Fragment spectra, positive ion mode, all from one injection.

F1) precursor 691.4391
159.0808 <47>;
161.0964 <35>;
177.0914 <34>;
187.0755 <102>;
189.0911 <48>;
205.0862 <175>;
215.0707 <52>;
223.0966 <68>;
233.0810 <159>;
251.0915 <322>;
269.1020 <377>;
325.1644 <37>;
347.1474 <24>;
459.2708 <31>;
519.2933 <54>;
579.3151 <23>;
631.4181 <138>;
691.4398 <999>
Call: Neutral losses: C2H4O2 to 631.4181. Candidate ion formulas, none certain: C39H63O10+, score 0.09. Eluted at 6.1 min.

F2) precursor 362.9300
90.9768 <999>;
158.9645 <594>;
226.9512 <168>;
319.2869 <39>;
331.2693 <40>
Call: Reads as salt cluster ion (C2H9O10SNa6+). Confidence 0.97. Eluted at 6.6 min.

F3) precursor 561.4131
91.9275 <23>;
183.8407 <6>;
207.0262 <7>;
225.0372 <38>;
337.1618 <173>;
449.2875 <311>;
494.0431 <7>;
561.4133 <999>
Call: Ion formula probably C32H58NaO6+. A better scan would help confirm this. Confidence 0.90. Eluted at 6.8 min.
Candidates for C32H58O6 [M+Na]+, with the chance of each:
- trioctyl pent-3-ene-1,2,5-tricarboxylate, CCCCCCCCOC(=O)CC=CC(CC(=O)OCCCCCCCC)C(=O)OCCCCCCCC 20%
- something else 80%

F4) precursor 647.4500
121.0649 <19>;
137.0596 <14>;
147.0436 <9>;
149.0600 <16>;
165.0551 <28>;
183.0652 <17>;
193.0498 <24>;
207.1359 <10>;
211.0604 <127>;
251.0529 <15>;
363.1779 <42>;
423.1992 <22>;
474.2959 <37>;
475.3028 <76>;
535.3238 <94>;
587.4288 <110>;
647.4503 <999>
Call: Neutral losses: C2H4O2 to 587.4288. Assigned ions: 535.3238 C28H48NaO8+, 475.3028 C26H44NaO6+, 211.0604 C10H11O5+. Likely formula C36H64O8 ([M+Na]+, ion C36H64NaO8+). Class: Carboxylic acids and derivatives. Confidence 0.86. Eluted at 6.6 min.

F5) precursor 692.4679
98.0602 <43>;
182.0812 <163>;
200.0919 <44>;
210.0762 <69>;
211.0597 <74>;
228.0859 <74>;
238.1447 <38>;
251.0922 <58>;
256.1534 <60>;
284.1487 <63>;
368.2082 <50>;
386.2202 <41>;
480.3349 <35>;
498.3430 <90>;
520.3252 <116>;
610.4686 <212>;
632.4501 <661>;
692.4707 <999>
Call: Neutral losses: C2H4O2 to 632.4501. Likely formula C37H67NO9 ([M+Na]+, ion C37H67NNaO9+). A better scan would help confirm this. Confidence 0.80. Eluted at 6.1 min.

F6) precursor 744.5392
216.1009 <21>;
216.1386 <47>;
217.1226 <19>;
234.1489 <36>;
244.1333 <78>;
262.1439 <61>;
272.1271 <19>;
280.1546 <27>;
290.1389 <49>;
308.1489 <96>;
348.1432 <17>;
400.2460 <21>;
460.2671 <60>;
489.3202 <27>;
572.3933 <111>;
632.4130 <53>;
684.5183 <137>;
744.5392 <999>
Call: Neutral losses: C2H4O2 to 684.5183. Candidate ion formulas, none certain: C44H74NO8+, score 0.22; C37H79NO11P+, score 0.11. Eluted at 6.6 min.

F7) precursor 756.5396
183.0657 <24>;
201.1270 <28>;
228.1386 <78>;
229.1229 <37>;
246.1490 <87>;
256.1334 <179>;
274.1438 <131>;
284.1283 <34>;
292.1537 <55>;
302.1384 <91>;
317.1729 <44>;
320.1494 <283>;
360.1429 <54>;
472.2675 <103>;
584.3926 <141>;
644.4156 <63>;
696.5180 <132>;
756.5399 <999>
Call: Neutral losses: C2H4O2 to 696.5180. Candidate ion formulas, none certain: C38H79NO11P+, score 0.14. Eluted at 6.7 min.

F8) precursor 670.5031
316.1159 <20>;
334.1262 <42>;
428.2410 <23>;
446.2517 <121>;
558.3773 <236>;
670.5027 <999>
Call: Candidate ion formulas, none certain: C34H73NO9P+, score 0.27. Eluted at 6.8 min.

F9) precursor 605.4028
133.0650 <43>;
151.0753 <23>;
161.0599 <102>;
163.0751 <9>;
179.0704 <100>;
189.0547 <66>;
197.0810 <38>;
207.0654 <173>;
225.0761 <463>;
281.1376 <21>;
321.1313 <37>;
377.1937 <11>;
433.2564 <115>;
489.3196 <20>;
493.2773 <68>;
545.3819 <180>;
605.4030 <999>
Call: Neutral losses: C2H4O2 to 545.3819. Assigned ions: 433.2564 C23H38NaO6+, 225.0761 C11H13O5+, 207.0654 C11H11O4+. Ion formula probably C33H58NaO8+. Confidence 0.67. Eluted at 6.1 min.

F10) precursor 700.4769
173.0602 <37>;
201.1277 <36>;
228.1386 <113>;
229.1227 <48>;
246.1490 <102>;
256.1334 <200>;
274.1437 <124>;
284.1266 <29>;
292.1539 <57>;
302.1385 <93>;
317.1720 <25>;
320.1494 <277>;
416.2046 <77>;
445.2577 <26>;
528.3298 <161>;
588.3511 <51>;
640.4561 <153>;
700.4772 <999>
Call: Neutral losses: C2H4O2 to 640.4561. Candidate ion formulas, none certain: C34H71NO11P+, score 0.15. Eluted at 6.1 min.

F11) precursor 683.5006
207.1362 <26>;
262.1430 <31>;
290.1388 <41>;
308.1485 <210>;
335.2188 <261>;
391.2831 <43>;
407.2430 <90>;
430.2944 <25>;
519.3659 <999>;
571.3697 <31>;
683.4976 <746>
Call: Candidate ion formulas, none certain: C41H67N2O6+, score 0.37. Eluted at 6.1 min.

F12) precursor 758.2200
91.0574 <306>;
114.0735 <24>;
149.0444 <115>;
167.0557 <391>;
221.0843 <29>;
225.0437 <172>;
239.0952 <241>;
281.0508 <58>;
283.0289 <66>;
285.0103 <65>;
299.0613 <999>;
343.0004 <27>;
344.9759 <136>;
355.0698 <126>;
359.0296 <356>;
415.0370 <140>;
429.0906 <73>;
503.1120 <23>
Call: Reads as siloxane background ion. Confidence 0.95. Eluted at 6.6 min.

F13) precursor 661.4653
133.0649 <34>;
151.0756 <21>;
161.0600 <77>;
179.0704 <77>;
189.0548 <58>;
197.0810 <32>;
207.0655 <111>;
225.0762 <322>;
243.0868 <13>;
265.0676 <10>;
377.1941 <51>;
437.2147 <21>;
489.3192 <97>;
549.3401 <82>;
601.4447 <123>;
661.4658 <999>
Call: Neutral losses: C2H4O2 to 601.4447. Candidate ion formulas, none certain: C37H66NaO8+, score 0.42; C39H65O8+, score 0.13. Eluted at 6.7 min.

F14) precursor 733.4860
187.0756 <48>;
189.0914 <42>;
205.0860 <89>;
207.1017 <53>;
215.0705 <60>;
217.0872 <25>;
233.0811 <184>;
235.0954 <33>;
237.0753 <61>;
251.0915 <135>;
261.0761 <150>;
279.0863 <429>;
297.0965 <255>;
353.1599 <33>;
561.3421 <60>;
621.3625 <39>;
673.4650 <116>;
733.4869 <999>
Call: Neutral losses: C2H4O2 to 673.4650. Candidate ion formulas, none certain: C42H69O10+, score 0.12. Eluted at 6.4 min.

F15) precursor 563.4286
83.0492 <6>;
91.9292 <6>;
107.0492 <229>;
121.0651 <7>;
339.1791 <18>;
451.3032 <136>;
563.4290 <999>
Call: Assigned ions: 451.3032 C24H44NaO6+, 339.1791 C16H28NaO6+, 107.0492 C7H7O+. Ion formula probably C32H60NaO6+. Confidence 0.54. Eluted at 6.7 min.
Candidates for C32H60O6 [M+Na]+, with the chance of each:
- tris(2-ethylhexyl) pentane-1,3,5-tricarboxylate, CCCCC(CC)COC(=O)CCC(CCC(=O)OCC(CC)CCCC)C(=O)OCC(CC)CCCC 10%
- trioctyl pentane-1,1,1-tricarboxylate, CCCCCCCCOC(=O)C(CCCC)(C(=O)OCCCCCCCC)C(=O)OCCCCCCCC 3%
- something else 87%

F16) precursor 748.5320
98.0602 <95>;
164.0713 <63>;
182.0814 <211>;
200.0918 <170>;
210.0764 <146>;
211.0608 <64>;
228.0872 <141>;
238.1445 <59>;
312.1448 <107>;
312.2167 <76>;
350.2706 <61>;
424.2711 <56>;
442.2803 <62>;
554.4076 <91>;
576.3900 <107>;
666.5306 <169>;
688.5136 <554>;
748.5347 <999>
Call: Neutral losses: C2H4O2 to 688.5136. Main product ions: 210.0764 C10H12NO4+, 200.0918 C9H14NO4+, 182.0814 C9H12NO3+. Ion formula probably C41H75NNaO9+. Confidence 0.68. Eluted at 6.7 min.

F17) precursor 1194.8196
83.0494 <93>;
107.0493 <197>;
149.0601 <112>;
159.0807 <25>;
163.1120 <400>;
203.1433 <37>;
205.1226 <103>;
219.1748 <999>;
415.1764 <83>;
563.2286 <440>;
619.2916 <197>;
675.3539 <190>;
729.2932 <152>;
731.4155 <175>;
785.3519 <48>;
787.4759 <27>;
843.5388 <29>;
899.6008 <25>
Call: Peaks explained: 675.3539 C40H51O9+, 219.1748 C15H23O+, 163.1120 C11H15O+, 107.0493 C7H7O+. Likely Antioxidant 1010, CC(C)(C)c1cc(CCC(=O)OCC(COC(=O)CCc2cc(C(C)(C)C)c(O)c(C(C)(C)C)c2)(COC(=O)CCc2cc(C(C)(C)C)c(O)c(C(C)(C)C)c2)COC(=O)CCc2cc(C(C)(C)C)c(O)c(C(C)(C)C)c2)cc(C(C)(C)C)c1O (C73H108O12, [M+NH4]+). Confidence 0.85. Eluted at 6.7 min.
Candidates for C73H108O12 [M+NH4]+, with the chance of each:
- Antioxidant 1010, CC(C)(C)c1cc(CCC(=O)OCC(COC(=O)CCc2cc(C(C)(C)C)c(O)c(C(C)(C)C)c2)(COC(=O)CCc2cc(C(C)(C)C)c(O)c(C(C)(C)C)c2)COC(=O)CCc2cc(C(C)(C)C)c(O)c(C(C)(C)C)c2)cc(C(C)(C)C)c1O 85%
- something else 15%

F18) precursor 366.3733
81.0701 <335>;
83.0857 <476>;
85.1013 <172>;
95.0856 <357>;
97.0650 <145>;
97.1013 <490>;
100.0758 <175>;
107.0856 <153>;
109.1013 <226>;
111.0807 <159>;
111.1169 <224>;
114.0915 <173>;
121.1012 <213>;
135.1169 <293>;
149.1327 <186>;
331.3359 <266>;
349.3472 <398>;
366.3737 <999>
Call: Neutral losses: NH3 to 349.3472, H2O + NH3 to 331.3359. Fragments: 349.3472 C24H45O+, 97.1013 C7H13+, 83.0857 C6H11+. Likely formula C24H47NO ([M+H]+, ion C24H48NO+). Confidence 0.93. Eluted at 6.6 min.

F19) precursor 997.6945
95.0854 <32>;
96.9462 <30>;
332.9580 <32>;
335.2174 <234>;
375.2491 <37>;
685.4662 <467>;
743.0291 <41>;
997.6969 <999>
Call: Fragment formulas: 375.2491 C21H36NaO4+, 95.0854 C7H11+. Ion formula probably C57H98NaO12+. Eluted at 6.3 min.

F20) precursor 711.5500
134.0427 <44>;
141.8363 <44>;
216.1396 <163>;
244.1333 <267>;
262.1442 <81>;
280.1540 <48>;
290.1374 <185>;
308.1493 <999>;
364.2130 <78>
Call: Candidate ion formulas, none certain: C40H75N2O8+, score 0.16. Eluted at 6.0 min.

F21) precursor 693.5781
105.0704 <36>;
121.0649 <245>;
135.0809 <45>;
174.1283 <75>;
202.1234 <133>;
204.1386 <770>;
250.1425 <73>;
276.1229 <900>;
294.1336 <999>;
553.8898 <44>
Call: By mass alone: 174.1283 C12H16N+. Candidate ion formulas, none certain: C41H77N2O6+, score 0.18. Eluted at 6.8 min.

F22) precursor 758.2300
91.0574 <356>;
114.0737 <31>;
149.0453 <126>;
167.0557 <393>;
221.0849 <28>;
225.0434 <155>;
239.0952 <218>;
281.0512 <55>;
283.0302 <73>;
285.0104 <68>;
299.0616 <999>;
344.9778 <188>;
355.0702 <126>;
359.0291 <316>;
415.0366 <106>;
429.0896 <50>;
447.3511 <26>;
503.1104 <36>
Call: Reads as siloxane background ion. Confidence 0.95. Eluted at 6.6 min.

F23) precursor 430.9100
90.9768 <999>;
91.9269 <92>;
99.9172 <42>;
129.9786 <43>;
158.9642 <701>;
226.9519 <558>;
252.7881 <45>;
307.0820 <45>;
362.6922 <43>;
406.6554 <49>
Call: Reads as inorganic or metal-containing ion. Confidence 0.80. Eluted at 6.6 min.

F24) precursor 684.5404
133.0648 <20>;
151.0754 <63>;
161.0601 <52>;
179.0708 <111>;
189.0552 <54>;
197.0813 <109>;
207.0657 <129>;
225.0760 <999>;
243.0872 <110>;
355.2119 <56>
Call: Fragment formulas: 243.0872 C11H15O6+, 225.0760 C11H13O5+, 207.0657 C11H11O4+, 179.0708 C10H11O3+. Likely formula C39H70O8 ([M+NH4]+, ion C39H74NO8+). Confidence 0.79. Eluted at 6.6 min.

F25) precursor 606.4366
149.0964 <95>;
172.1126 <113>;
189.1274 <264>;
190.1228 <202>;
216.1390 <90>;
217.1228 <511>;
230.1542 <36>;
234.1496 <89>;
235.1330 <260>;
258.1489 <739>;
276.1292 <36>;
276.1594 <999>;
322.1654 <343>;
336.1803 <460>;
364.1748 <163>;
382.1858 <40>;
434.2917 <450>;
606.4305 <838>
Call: Candidate ion formulas, none certain: C35H60NO7+, score 0.59. Assuming C35H60NO7+: fragment formulas: 434.2917 C25H40NO5+, 336.1803 C18H26NO5+, 322.1654 C17H24NO5+, 276.1594 C16H22NO3+, 258.1489 C16H20NO2+, 217.1228 C14H17O2+. Eluted at 6.0 min.

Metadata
Species: Bacillus subtilis
Instrument: Q Exactive
Study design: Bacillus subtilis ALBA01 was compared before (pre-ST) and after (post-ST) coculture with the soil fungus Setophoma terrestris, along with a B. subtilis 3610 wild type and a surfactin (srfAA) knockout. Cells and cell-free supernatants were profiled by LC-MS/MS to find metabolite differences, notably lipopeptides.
Sample metadata: material: whole cells; medium: LB
Dataset: Bacilus subtilis fungus interaction II
